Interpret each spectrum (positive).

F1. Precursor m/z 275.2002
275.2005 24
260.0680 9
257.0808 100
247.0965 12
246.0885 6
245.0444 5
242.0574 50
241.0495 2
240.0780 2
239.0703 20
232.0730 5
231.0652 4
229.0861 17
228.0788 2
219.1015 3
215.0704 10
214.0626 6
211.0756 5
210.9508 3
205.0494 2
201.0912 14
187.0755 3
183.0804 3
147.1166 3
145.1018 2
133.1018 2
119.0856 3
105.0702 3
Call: Ion formula probably C18H27O2+. Much of the strong signal is not assigned to this ion. tR 10.7 min.

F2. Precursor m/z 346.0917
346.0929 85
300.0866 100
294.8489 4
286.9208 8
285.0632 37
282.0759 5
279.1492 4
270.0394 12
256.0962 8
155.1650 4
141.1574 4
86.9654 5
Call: Losses from the precursor: CH2O2 to 300.0866. Candidate ion formulas, none certain: C17H16NO7+, score 0.92. The first would be C17H15NO7 as [M+H]+. If C17H16NO7+: peaks explained: 300.0866 C16H14NO5+, 282.0759 C16H12NO4+, 270.0394 C14H8NO5+. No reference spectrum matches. tR 10.9 min.

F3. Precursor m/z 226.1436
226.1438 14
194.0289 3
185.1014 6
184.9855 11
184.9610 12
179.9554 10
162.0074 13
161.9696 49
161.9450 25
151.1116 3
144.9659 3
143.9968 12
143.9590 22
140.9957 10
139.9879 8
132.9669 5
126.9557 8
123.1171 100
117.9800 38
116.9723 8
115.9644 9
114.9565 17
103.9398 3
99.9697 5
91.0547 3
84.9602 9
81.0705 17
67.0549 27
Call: Ion formula probably C12H20NO3+. Much of the strong signal is not assigned to this ion. tR 10.7 min.

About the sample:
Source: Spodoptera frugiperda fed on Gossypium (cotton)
MS platform: Q Exactive
Preparation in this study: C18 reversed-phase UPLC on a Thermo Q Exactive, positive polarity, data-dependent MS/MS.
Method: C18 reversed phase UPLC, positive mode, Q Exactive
Material: larval midgut content
Project: Massive Cotton pos gutcontent faeces
MassIVE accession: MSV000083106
